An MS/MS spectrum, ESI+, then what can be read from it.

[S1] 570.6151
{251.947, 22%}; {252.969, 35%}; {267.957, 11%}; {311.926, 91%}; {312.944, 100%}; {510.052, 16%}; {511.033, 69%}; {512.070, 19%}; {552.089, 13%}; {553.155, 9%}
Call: Likely inorganic or metal-containing ion. Observed at 347 s.

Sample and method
Organism: Fungi
MS platform: amaZon X
Preparation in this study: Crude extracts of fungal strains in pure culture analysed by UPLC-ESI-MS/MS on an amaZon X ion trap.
Material: crude extract of pure fungal culture
Setting: root endosphere isolate
Method: UPLC-ESI-MS/MS, amaZon X
Title: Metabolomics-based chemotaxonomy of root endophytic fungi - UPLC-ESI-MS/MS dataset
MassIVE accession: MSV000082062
